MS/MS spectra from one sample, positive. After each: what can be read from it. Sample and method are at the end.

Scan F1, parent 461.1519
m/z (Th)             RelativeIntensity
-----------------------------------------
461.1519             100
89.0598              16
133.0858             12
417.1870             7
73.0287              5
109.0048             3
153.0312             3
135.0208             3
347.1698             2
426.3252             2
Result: Low-mass fragments fit 89.0598 C4H9O2+, 73.0287 C3H5O2+. Often a marker: 89.0598 (polyethylene glycol unit); isomers are possible. Eluted at 2.1 min.

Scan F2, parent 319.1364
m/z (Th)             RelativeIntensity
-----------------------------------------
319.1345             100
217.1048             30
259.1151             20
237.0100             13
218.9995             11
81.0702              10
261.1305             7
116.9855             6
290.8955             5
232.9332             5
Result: Mass differences fit C2H4O2 to 259.1151. Low-mass fragments fit 81.0702 C6H9+. Eluted at 2.0 min.

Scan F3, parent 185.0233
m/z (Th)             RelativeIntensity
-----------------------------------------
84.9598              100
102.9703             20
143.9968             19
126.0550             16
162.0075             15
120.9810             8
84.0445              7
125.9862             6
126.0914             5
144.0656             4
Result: Likely calcium adduct ion: CaC5H9N2O3+. Confidence 0.68. Eluted at 2.1 min.

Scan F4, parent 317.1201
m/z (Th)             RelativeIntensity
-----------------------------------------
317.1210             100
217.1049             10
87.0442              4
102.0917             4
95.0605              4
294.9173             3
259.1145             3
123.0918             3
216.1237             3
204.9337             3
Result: Best ion formula, uncertain: C12H22NaO8+. This scan alone may not settle the call. Eluted at 2.0 min.

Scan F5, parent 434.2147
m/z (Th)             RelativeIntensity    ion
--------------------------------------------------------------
109.0049             100                  C2H6O3P+
89.0598              88                   C4H9O2+
417.1886             79                   C16H34O10P+ (loss of NH3)
135.0206             58                   C4H8O3P+
153.0311             52                   C4H10O4P+
133.0860             47
179.0467             25                   C6H12O4P+
177.1122             9                    C8H17O4+
241.0830             8                    C8H18O6P+ (loss of C8H19NO4)
329.1350             8                    C12H26O8P+ (loss of C4H11NO2)
Result: C16H37NO10P+; most likely C16H33O10P as [M+NH4]+. No structure assigned. Confidence 0.78. Eluted at 2.0 min.
Candidates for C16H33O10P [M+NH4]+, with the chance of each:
O=P1(O)CCOCCOCCOCCOCCOCCOCCOCCO1 (in silico) (0.18)
other (0.82)

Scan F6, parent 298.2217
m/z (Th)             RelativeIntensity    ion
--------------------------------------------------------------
195.1227             100                  C8H19O5+ (loss of C5H13NO)
89.0597              71                   C4H9O2+
253.1644             50                   C11H25O6+ (loss of C2H7N)
133.0859             47
103.0754             37                   C5H11O2+ (loss of C8H21NO4)
87.0441              29                   C4H7O2+
59.0495              17                   C3H7O+
147.1015             13                   C7H15O3+ (loss of C6H17NO3)
298.2221             11                   C13H32NO6+ precursor
177.1123             10
Result: Best ion formula, uncertain: C13H32NO6+. Confidence 0.61. Eluted at 2.0 min.

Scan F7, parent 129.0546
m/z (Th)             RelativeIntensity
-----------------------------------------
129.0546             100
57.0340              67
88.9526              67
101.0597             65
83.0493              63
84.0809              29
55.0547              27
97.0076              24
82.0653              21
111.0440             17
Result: Mass differences fit H2O to 111.0440, CO to 101.0597, CH2O2 to 83.0493, C2H2O3 to 55.0547. Low-mass fragments fit 111.0440 C6H7O2+, 101.0597 C5H9O2+, 83.0493 C5H7O+, 57.0340 C3H5O+, 55.0547 C4H7+. Eluted at 2.0 min.

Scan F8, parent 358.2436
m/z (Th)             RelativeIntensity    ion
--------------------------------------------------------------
87.0441              100                  C4H7O2+
175.0965             39                   C8H15O4+ (loss of C7H21NO4)
263.1487             13                   C12H23O6+ (loss of C3H13NO2)
89.0597              13                   C4H9O2+
131.0703             8                    C6H11O3+
133.0858             7
129.0545             5                    C6H9O3+
239.1487             5                    C10H23O6+ (loss of C5H13NO2)
358.2431             5                    C15H36NO8+ precursor
157.0861             3
Result: Best ion formula, uncertain: C15H36NO8+. Another ion of the same compound would help confirm this. Confidence 0.70. Eluted at 2.0 min.

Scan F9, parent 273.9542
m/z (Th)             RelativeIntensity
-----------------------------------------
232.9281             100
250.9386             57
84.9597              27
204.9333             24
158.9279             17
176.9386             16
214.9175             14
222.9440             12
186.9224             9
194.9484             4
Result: Reads as inorganic or metal-containing ion. Confidence 0.80. Eluted at 2.0 min.

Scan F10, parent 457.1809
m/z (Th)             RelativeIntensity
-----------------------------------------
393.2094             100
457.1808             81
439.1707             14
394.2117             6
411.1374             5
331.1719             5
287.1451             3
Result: Mass differences fit H2O to 439.1707. Formula candidates: C22H34O6PS+ (89% of fragment height). Eluted at 2.0 min.

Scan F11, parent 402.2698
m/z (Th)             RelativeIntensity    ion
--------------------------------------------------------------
89.0598              100                  C4H9O2+
133.0859             75
357.2122             58                   C15H33O9+ (loss of C2H7N)
177.1121             26                   C8H17O4+
87.0441              20                   C4H7O2+
119.0703             17                   C5H11O3+
101.0600             15                   C5H9O2+
103.0387             13                   C4H7O3+
163.0967             13                   C7H15O4+
202.1075             10                   C9H16NO4+
Result: C17H40NO9+; most likely C17H36O9 as [M+NH4]+. No structure assigned. Confidence 0.83. Eluted at 2.1 min.

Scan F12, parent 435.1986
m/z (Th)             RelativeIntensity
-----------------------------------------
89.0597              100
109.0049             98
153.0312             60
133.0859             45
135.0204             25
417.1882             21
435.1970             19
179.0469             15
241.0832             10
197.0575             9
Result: Mass differences fit H2O to 417.1882. Formula candidates: C21H32NaO8+ (90% of fragment height); C18H36KO9+ (90% of fragment height); C16H36O11P+ (90% of fragment height). The first would be C21H32O8 as [M+Na]+. Assuming C21H32NaO8+: fragments: 417.1882 C21H30NaO7+, 241.0832 C13H14NaO3+, 197.0575 C11H10NaO2+, 153.0312 C9H6NaO+, 89.0597 C4H9O2+. Eluted at 2.0 min.

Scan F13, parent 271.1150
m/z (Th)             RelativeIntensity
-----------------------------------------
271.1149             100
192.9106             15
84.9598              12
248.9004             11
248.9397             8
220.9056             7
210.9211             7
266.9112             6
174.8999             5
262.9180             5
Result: Reads as inorganic or metal-containing ion. Confidence 0.80. Eluted at 2.0 min.

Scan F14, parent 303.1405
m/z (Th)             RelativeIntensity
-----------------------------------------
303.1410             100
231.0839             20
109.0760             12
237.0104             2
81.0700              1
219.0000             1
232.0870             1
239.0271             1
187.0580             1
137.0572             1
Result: Low-mass fragments fit 81.0700 C6H9+. Eluted at 2.0 min.

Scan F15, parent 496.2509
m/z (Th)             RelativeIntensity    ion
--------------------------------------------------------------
89.0598              100                  C4H9O2+
153.0312             56                   C4H10O4P+
109.0051             47                   C2H6O3P+
479.2248             46                   C18H40O12P+ (loss of NH3)
133.0859             44
197.0573             26                   C6H14O5P+
135.0204             13                   C4H8O3P+
179.0464             6                    C6H12O4P+
241.0833             5                    C8H18O6P+
87.0441              5                    C4H7O2+
Result: C18H43NO12P+; most likely C18H39O12P as [M+NH4]+. No structure assigned. This scan alone may not settle the call. Confidence 0.78. Eluted at 2.0 min.
Candidates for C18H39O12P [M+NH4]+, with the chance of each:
O=P(O)(O)CCOCCOCCOCCOCCOCCOCCOCCOCCO (in silico) (0.13)
other (0.87)

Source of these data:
Organism or sample type: Homo sapiens
MS platform: Q Exactive
Study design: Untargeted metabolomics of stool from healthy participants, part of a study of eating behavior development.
Sample: clinical group: healthy; extract: ethanol-water (9:1); method: C18 RP-UHPLC, Q Exactive, positive mode; material: stool
Study: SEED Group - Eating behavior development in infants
